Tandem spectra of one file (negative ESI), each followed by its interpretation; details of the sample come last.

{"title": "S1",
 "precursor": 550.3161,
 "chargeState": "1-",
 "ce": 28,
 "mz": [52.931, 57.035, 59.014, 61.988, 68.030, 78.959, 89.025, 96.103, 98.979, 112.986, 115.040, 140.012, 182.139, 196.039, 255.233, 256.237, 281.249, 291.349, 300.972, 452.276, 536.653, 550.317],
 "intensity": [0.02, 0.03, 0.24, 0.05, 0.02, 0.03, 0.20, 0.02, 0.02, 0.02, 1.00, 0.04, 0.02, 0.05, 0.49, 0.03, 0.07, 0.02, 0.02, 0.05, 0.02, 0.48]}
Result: A weak lead: PE 21:1;O, C26H50NO9P, [M-H]-. Estimated probability 0.60. It comes off at 332 s.
Peaks: 59.014 C2H3O2-; 89.025 C3H5O3-; 115.040 C5H7O3-; 140.012 C2H7NO4P-; 196.039 C5H11NO5P-; 255.233 C16H31O2-; 281.249 C18H33O2-; 550.317 precursor

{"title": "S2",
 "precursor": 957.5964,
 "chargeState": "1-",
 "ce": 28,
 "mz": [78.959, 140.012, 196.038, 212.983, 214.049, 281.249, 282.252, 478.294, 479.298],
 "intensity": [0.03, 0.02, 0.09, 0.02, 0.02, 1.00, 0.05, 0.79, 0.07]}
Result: Best ion formula, uncertain: C46H91N2O14P2-. Class: Glycerophospholipids. Estimated probability 0.83. It comes off at 332 s.
Peaks: 196.038 C5H11NO5P-; 281.249 C18H33O2-; 478.294 C23H45NO7P-

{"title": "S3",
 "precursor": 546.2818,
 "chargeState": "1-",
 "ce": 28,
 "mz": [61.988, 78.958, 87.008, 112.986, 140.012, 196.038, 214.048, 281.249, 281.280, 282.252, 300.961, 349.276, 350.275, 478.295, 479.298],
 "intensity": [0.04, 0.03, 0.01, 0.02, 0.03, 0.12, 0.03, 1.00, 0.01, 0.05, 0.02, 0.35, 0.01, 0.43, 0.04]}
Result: A weak lead: LPE 18:1, C23H46NO7P, [M-H+HCOONa]-. This ion alone may not settle the call. Estimated probability 0.62. It comes off at 333 s.
Peaks: 281.249 C18H33O2-; 349.276 C22H37O3-; 478.295 C23H45NO7P- loss of CHNaO2

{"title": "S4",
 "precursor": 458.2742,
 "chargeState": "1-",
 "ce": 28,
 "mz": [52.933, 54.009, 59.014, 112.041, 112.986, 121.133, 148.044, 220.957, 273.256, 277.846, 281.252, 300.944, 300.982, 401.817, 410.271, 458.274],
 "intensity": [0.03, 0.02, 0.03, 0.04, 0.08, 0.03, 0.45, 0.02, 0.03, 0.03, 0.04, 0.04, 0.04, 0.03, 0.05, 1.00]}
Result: Precursor loses CH4S to 410.271. Small ions: 112.041 C5H6NO2-, 59.014 C2H3O2-. It comes off at 333 s.

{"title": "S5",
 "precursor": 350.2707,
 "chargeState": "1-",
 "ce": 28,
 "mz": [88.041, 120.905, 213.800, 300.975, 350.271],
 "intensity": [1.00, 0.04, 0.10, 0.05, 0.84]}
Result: Probably FA 18:2 amide of alanine, C21H37NO3, as [M-H]-. Estimated probability 0.74. It comes off at 333 s.
Peaks: 88.041 C3H6NO2-; 350.271 precursor

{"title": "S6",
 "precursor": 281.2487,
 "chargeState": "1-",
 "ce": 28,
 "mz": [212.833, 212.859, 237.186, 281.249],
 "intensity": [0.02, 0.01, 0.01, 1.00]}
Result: Composition C18H33O2-; not identified further. Possibly formed in the source. It comes off at 334 s.

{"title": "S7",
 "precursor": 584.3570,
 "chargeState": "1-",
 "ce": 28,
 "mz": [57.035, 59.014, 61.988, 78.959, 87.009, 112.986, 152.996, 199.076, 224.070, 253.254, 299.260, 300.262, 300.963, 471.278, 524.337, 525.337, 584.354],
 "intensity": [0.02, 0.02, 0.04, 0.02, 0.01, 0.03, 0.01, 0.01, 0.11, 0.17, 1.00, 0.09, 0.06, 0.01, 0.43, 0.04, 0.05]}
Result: A weak lead: LPC 18:0;O, C26H54NO8P, [M+HCOO]-. Estimated probability 0.82. It comes off at 334 s.
Peaks: 224.070 C7H15NO5P-; 253.254 C17H33O-; 299.260 C18H35O3-; 524.337 C25H51NO8P- loss of C2H4O2; 584.354 precursor

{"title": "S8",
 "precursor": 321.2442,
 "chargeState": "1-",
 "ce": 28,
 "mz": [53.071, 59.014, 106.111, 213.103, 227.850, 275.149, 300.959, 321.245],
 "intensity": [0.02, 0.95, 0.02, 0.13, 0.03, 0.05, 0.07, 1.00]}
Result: C20H33O3-; most likely C20H34O3 as [M-H]-. No structure assigned. This scan alone may not settle the call. Estimated probability 0.86. It comes off at 335 s.
Candidates for C20H34O3 [M-H]-, with the chance of each: Darutigenol, CC1(C(O)CO)C=C2CCC3C(C)(C)C(O)CCC3(C)C2CC1, p=0.12; CC1(C)C(O)CCC2(C)C3CCC4CC3(CCC12)CC4(O)CO, p=0.04; not listed, p=0.84
Peaks: 59.014 C2H3O2-; 321.245 precursor

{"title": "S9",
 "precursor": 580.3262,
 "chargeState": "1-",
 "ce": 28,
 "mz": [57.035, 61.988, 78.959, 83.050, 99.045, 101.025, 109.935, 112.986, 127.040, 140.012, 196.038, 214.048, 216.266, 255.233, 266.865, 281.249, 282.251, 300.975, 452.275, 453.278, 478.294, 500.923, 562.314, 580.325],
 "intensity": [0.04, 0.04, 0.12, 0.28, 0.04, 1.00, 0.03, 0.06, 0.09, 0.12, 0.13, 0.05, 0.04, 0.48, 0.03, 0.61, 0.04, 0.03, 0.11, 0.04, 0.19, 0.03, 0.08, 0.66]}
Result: A weak lead: PE 22:1;O2, C27H52NO10P, [M-H]-. Estimated probability 0.61. It comes off at 336 s.
Peaks: 78.959 O3P-; 83.050 C5H7O-; 101.025 C4H5O3-; 127.040 C6H7O3-; 140.012 C2H7NO4P-; 196.038 C5H11NO5P-; 214.048 C5H13NO6P-; 255.233 C16H31O2-; 281.249 C18H33O2-; 478.294 C23H45NO7P-; 562.314 C27H49NO9P- loss of H2O; 580.325 precursor

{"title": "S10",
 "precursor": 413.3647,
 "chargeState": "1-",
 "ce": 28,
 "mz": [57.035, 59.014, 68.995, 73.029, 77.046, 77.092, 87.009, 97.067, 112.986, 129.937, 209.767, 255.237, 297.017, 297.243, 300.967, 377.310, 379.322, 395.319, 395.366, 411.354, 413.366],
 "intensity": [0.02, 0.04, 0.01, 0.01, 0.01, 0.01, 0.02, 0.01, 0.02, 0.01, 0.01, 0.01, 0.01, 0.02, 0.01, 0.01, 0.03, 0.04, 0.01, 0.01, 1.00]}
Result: C25H49O4-; most likely C25H50O4 as [M-H]-. No structure assigned. The spectrum may be mixed. It comes off at 336 s.

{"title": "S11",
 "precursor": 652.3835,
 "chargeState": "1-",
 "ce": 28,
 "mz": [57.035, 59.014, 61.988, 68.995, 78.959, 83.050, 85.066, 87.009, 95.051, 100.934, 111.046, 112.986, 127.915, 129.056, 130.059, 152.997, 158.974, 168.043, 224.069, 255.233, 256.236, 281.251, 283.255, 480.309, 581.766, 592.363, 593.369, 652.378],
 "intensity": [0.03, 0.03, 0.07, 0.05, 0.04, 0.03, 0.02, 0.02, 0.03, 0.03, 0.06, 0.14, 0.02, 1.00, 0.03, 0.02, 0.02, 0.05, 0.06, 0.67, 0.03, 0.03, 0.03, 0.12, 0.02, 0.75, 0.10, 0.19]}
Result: A weak lead: PC 22:1;O, C30H58NO9P, [M+HCOO]-. Estimated probability 0.59. It comes off at 337 s.
Peaks: 78.959 O3P-; 111.046 C6H7O2-; 129.056 C6H9O3-; 168.043 C4H11NO4P-; 224.069 C7H15NO5P-; 255.233 C16H31O2-; 480.309 C23H47NO7P-; 592.363 C29H55NO9P- loss of C2H4O2; 652.378 precursor

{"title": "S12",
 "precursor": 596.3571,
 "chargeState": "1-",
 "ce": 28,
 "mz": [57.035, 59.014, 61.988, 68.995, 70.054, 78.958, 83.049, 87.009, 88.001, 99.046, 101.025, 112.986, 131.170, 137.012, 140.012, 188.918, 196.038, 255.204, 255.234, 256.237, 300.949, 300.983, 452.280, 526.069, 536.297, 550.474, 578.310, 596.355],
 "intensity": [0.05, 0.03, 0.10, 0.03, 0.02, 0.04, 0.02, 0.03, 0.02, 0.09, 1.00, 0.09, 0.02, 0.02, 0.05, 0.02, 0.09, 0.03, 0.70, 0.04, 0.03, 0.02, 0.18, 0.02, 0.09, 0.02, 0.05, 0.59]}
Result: Small ions: 101.025 C4H5O3-, 99.046 C5H7O2-. It comes off at 337 s.

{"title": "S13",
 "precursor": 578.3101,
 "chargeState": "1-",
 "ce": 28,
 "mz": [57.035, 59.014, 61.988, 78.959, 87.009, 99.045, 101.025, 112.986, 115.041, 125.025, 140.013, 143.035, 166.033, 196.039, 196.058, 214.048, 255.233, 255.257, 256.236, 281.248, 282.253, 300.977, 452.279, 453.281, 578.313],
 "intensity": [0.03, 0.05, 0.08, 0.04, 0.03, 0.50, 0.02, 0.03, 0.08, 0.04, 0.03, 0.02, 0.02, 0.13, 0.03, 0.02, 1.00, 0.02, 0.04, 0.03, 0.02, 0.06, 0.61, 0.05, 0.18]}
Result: A weak lead: PE 22:2;O2, C27H50NO10P, [M-H]-. Estimated probability 0.63. It comes off at 340 s.
Peaks: 59.014 C2H3O2-; 78.959 O3P-; 99.045 C5H7O2-; 115.041 C5H7O3-; 196.039 C5H11NO5P-; 255.233 C16H31O2-; 452.279 C21H43NO7P-; 578.313 precursor

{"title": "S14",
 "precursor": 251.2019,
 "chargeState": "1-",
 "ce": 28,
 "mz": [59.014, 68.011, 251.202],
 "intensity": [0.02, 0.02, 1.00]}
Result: Composition C16H27O2-; not identified further. This scan alone may not settle the call. It comes off at 340 s.

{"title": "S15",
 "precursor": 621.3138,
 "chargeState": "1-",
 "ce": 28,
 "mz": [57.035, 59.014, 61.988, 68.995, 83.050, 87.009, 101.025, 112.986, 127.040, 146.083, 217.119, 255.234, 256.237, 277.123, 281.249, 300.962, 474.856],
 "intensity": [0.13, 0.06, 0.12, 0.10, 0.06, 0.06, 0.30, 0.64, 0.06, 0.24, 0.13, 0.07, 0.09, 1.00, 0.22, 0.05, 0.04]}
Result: Small ions: 146.083 C6H12NO3-, 127.040 C6H7O3-, 101.025 C4H5O3-, 87.009 C3H3O3-, 83.050 C5H7O-, 59.014 C2H3O2-, 57.035 C3H5O-. It comes off at 340 s.

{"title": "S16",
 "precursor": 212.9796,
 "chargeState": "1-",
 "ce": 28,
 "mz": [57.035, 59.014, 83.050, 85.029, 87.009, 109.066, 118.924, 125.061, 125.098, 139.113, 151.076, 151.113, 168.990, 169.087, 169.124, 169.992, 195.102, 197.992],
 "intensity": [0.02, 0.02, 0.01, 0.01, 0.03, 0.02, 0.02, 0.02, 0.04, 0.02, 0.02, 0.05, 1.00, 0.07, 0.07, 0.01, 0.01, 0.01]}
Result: [M-H]- of C4HF7O2; probably PFBA, O=C(O)C(F)(F)C(F)(F)C(F)(F)F or a near isomer. Estimated probability 0.85. It comes off at 340 s.
Candidates for C4HF7O2 [M-H]-, with the chance of each: PFBA, O=C(O)C(F)(F)C(F)(F)C(F)(F)F, p=0.49; not listed, p=0.51
Peaks: 168.990 C3F7- loss of CO2

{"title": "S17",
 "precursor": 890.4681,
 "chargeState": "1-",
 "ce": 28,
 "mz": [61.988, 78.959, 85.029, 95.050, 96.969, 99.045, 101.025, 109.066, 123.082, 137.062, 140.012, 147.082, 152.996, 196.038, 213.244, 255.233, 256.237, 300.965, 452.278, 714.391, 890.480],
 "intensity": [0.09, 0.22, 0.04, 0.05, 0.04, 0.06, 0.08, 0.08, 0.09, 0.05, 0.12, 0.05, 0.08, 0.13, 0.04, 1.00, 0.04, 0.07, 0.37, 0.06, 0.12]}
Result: Small ions: 123.082 C8H11O-, 109.066 C7H9O-, 101.025 C4H5O3-, 99.045 C5H7O2-, 95.050 C6H7O-. It comes off at 341 s.

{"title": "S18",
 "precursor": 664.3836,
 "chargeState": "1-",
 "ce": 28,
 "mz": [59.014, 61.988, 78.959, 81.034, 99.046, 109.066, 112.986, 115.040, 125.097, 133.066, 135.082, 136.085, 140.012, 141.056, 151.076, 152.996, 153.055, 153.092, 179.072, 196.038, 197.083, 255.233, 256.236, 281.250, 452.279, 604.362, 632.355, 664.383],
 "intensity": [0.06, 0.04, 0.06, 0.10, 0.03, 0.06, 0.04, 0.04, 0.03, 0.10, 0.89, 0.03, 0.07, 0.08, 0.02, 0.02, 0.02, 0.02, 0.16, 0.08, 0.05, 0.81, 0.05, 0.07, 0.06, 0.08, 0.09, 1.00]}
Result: C32H59NO11P-; most likely C32H60NO11P as [M-H]-. No structure assigned. Class: Glycerophospholipids. Estimated probability 0.92. It comes off at 342 s.
Peaks: 59.014 C2H3O2-; 78.959 O3P-; 81.034 C5H5O-; 109.066 C7H9O-; 115.040 C5H7O3-; 133.066 C9H9O-; 135.082 C9H11O-; 140.012 C2H7NO4P-; 141.056 C7H9O3-; 179.072 C10H11O3-; 196.038 C5H11NO5P-; 197.083 C10H13O4-; 255.233 C16H31O2-; 281.250 C18H33O2-; 452.279 C21H43NO7P-; 604.362 C30H55NO9P- loss of C2H4O2; 664.383 precursor

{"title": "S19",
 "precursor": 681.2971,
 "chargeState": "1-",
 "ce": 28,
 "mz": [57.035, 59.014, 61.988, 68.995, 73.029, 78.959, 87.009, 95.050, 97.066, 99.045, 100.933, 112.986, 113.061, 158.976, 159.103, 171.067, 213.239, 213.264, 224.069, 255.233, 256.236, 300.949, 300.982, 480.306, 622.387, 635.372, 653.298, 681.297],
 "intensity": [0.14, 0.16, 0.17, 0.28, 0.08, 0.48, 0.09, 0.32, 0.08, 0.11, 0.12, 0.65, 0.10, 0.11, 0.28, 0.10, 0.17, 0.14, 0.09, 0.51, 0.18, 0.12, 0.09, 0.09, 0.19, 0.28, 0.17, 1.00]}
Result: Small ions: 159.103 C8H15O3-, 99.045 C5H7O2-, 97.066 C6H9O-, 95.050 C6H7O-, 87.009 C3H3O3-, 59.014 C2H3O2-, 57.035 C3H5O-. It comes off at 342 s.

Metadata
Species: Mus musculus
Instrument: Thermo Q Exactive HF hybrid Orbitrap
Preparation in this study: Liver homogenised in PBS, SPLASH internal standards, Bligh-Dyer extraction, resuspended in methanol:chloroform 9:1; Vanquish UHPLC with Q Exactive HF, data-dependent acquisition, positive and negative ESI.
Material: liver
Medium: standard chow diet
Project: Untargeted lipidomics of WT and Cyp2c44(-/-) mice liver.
